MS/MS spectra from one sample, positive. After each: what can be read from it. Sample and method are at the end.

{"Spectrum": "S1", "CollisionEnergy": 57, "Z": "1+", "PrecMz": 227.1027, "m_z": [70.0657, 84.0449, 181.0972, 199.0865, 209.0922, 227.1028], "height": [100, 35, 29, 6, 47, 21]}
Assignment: Tentatively Cyclo(Pro-Glu), O=C(O)CCC1NC(=O)C2CCCN2C1=O or a related isomer (C10H14N2O4, [M+H]+). Likely class: Carboxylic acids and derivatives. RT = 1.4 min.
Ranked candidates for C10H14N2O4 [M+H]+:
  Cyclo(Pro-Glu), O=C(O)CCC1NC(=O)C2CCCN2C1=O 0.59
  CC(C(=O)O)N1CC(=O)N2CCCC2C1=O 0.03
  other 0.38
Fragment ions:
  m/z 227.1028 C10H15N2O4+ (precursor)
  m/z 209.0922 C10H13N2O3+ loss of H2O
  m/z 181.0972 C9H13N2O2+ loss of CH2O2
  m/z 84.0449 C4H6NO+
  m/z 70.0657 C4H8N+

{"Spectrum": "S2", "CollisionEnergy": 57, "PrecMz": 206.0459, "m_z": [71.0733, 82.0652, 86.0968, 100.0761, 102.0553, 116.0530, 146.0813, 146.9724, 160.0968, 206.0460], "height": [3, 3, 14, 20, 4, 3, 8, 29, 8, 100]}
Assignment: [M+Na]+ of C5H13NO4S, probably choline sulfate, C[N+](C)(C)CCOS(=O)(=O)[O-]. Likely class: Organic sulfuric acids and derivatives. RT = 1.5 min.
Ranked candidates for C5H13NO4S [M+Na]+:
  choline sulfate, C[N+](C)(C)CCOS(=O)(=O)[O-] 0.72
  other 0.28
Fragment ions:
  m/z 206.0460 C5H13NNaO4S+ (precursor)
  m/z 146.9724 C2H4NaO4S+ loss of C3H9N
  m/z 102.0553 C4H8NO2+
  m/z 100.0761 C5H10NO+
  m/z 86.0968 C5H12N+
  m/z 82.0652 C5H8N+

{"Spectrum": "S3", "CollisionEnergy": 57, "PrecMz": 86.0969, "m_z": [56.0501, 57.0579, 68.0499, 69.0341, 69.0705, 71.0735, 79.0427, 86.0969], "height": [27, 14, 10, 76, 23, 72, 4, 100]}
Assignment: Best ion formula, uncertain: C5H12N+. The spectrum may be mixed. RT = 1.3 min.
Ranked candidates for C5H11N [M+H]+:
  3-methylbut-1-en-1-amine, CC(C)C=CN 0.11
  Piperidine, C1CCNCC1 0.07
  2-ethyl-1-methylaziridine, CCC1CN1C 0.04
  other 0.78
Fragment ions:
  m/z 86.0969 C5H12N+ (precursor)
  m/z 69.0705 C5H9+ loss of NH3
  m/z 56.0501 C3H6N+ loss of C2H6

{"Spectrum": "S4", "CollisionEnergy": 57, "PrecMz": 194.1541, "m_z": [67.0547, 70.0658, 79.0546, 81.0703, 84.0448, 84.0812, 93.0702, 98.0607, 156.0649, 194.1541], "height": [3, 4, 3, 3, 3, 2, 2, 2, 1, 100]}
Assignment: C12H20NO+; most likely C12H19NO as [M+H]+. No structure assigned. RT = 1.3 min.
Ranked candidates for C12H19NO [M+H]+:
  1-azatricyclo[7.3.1.05,13]tridecan-2-one, O=C1CCC2CCCC3CCCN1C32 0.15
  4-methyl-9-azatricyclo[7.3.0.03,5]dodecan-8-one, CC1C2CCC(=O)N3CCCC3CC12 0.06
  C=CCC1CCCC(=O)N2CCCC12 0.05
  other 0.74
Fragment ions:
  m/z 194.1541 C12H20NO+ (precursor)
  m/z 98.0607 C5H8NO+ loss of C7H12
  m/z 93.0702 C7H9+
  m/z 84.0812 C5H10N+
  m/z 84.0448 C4H6NO+
  m/z 81.0703 C6H9+
  m/z 79.0546 C6H7+
  m/z 70.0658 C4H8N+
  m/z 67.0547 C5H7+

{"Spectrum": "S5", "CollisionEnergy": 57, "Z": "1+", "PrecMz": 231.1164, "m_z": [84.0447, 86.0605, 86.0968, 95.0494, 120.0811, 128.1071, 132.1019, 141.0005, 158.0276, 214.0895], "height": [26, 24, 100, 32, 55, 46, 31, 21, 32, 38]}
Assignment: Best ion formula, uncertain: C10H19N2O2S+. RT = 1.3 min.
Fragment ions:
  m/z 214.0895 C10H16NO2S+ loss of NH3
  m/z 158.0276 C6H8NO2S+ loss of C4H11N
  m/z 132.1019 C6H14NO2+ loss of C4H5NS
  m/z 128.1071 C7H14NO+
  m/z 120.0811 C8H10N+
  m/z 95.0494 C6H7O+
  m/z 86.0968 C5H12N+
  m/z 86.0605 C4H8NO+
  m/z 84.0447 C4H6NO+

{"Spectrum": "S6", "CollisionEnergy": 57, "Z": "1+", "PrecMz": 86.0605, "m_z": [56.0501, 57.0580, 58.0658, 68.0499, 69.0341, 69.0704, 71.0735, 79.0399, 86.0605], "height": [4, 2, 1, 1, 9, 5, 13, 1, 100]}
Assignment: Best ion formula, uncertain: C4H8NO+. RT = 1.3 min

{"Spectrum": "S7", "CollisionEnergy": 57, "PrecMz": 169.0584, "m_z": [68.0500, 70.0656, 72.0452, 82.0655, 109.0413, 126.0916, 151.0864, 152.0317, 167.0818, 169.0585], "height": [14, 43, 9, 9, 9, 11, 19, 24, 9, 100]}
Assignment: C5H10N2NaO3+; most likely C5H10N2O3 as [M+Na]+. No structure assigned. Likely class: Carboxylic acids and derivatives. A better scan would help confirm this. RT = 1.3 min.
Ranked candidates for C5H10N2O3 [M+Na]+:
  Glutamine, NC(=O)CCC(N)C(=O)O 0.34
  4-Ureido-butyric acid, NC(=O)NCCCC(=O)O 0.05
  other 0.61
Fragment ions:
  m/z 169.0585 C5H10N2NaO3+ (precursor)
  m/z 152.0317 C5H7NNaO3+ loss of NH3
  m/z 82.0655 C5H8N+ loss of H2NNaO3
  m/z 72.0452 C3H6NO+ loss of C2H4NNaO2
  m/z 70.0656 C4H8N+ loss of CH2NNaO3
  m/z 68.0500 C4H6N+

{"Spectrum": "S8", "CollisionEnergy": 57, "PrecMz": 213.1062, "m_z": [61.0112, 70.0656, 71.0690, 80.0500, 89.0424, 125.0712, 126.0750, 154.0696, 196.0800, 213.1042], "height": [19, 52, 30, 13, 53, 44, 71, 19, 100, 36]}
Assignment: Composition C9H14N3O3+; not identified further. What was isolated is the M+1 isotope of that ion. RT = 1.4 min

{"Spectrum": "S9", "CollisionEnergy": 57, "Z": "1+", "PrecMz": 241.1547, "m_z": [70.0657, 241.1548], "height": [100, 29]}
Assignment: C12H21N2O3+; most likely C12H20N2O3 as [M+H]+. No structure assigned. Likely class: Carboxylic acids and derivatives. RT = 1.3 min.
Ranked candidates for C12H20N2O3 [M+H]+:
  O=C(NC1(C(=O)O)CCCCC1)C1CCCN1 0.41
  other 0.59
Fragment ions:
  m/z 241.1548 C12H21N2O3+ (precursor)
  m/z 70.0657 C4H8N+

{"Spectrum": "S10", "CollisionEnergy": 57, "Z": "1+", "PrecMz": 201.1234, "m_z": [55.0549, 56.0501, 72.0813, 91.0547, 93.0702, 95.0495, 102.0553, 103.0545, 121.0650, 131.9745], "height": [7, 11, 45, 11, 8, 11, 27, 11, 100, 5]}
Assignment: Tentatively 1-(2-amino-3-methylbutanoyl)azetidine-2-carboxylic acid, CC(C)C(N)C(=O)N1CCC1C(=O)O or a related isomer (C9H16N2O3, [M+H]+). The spectrum may be mixed. RT = 1.4 min.
Ranked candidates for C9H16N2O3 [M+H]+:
  1-(2-amino-3-methylbutanoyl)azetidine-2-carboxylic acid, CC(C)C(N)C(=O)N1CCC1C(=O)O 0.54
  other 0.46
Fragment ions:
  m/z 121.0650 C8H9O+ loss of CH8N2O2
  m/z 103.0545 C8H7+ loss of CH10N2O3
  m/z 102.0553 C4H8NO2+ loss of C5H9NO
  m/z 95.0495 C6H7O+
  m/z 93.0702 C7H9+
  m/z 91.0547 C7H7+
  m/z 72.0813 C4H10N+
  m/z 56.0501 C3H6N+
  m/z 55.0549 C4H7+

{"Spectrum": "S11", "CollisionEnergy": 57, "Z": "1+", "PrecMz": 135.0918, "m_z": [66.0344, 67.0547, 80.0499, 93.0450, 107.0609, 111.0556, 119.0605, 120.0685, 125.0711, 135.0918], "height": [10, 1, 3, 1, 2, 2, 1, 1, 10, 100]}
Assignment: C8H11N2+; most likely C8H10N2 as [M+H]+. No structure assigned. RT = 1.4 min.
Ranked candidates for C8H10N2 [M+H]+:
  5,6,7,8-tetrahydroquinoxaline, c1cnc2c(n1)CCCC2 0.13
  2-Allyl-6-methylpyrazine, C=CCc1cncc(C)n1 0.06
  other 0.81
Fragment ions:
  m/z 135.0918 C8H11N2+ (precursor)
  m/z 120.0685 C7H8N2+•
  m/z 119.0605 C7H7N2+ loss of CH4
  m/z 107.0609 C6H7N2+ loss of C2H4
  m/z 93.0450 C5H5N2+ loss of C3H6
  m/z 80.0499 C5H6N+ loss of C3H5N
  m/z 67.0547 C5H7+ loss of C3H4N2
  m/z 66.0344 C4H4N+ loss of C4H7N

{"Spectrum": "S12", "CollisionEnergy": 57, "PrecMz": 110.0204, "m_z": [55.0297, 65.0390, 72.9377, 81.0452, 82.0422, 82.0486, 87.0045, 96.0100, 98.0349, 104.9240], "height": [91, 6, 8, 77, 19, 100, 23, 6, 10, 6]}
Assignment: Reads as magnesium adduct ion (MgC2H4N3O+). A better scan would help confirm this. RT = 1.4 min

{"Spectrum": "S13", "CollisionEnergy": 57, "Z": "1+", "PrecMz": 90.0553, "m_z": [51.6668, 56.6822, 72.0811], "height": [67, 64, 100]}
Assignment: Best ion formula, uncertain: C3H8NO2+. A better scan would help confirm this. Much of the strong signal is not assigned to this ion. RT = 1.3 min

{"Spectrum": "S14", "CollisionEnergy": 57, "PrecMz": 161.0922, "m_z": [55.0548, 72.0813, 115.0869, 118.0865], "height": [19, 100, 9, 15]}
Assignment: [M+H]+ of C6H12N2O3, probably N-carbamoyl-valine, CC(C)C(NC(N)=O)C(=O)O. Likely class: Carboxylic acids and derivatives. RT = 1.4 min.
Ranked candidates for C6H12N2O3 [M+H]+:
  N-carbamoyl-valine, CC(C)C(NC(N)=O)C(=O)O 0.80
  other 0.20
Fragment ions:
  m/z 118.0865 C5H12NO2+ loss of HNCO
  m/z 115.0869 C5H11N2O+ loss of CH2O2
  m/z 72.0813 C4H10N+ valine immonium
  m/z 55.0548 C4H7+

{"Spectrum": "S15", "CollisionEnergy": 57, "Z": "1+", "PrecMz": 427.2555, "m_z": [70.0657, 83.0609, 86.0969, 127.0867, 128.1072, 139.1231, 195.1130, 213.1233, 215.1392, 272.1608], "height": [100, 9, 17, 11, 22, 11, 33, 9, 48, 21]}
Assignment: C20H35N4O6+; most likely C20H34N4O6 as [M+H]+. No structure assigned. Likely class: Polypeptides. RT = 1.4 min.
Ranked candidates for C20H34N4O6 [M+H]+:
  CC(=O)NC(CC(C)C)C(=O)NCC(=O)N1CCCC1C(=O)NC(C(=O)O)C(C)C (in silico) 0.12
  other 0.88
Fragment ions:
  m/z 272.1608 C12H22N3O4+
  m/z 215.1392 C10H19N2O3+
  m/z 213.1233 C10H17N2O3+
  m/z 195.1130 C10H15N2O2+
  m/z 139.1231 C8H15N2+
  m/z 128.1072 C7H14NO+
  m/z 127.0867 C6H11N2O+
  m/z 86.0969 C5H12N+
  m/z 83.0609 C4H7N2+
  m/z 70.0657 C4H8N+

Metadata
Acquired on: Thermo Q Exactive HF hybrid Orbitrap
Medium: Brain Heart Infusion
Run type: medium control
Dose: 20 µM
Material: bacterial growth medium
Treatment: vehicle (DMSO)
Run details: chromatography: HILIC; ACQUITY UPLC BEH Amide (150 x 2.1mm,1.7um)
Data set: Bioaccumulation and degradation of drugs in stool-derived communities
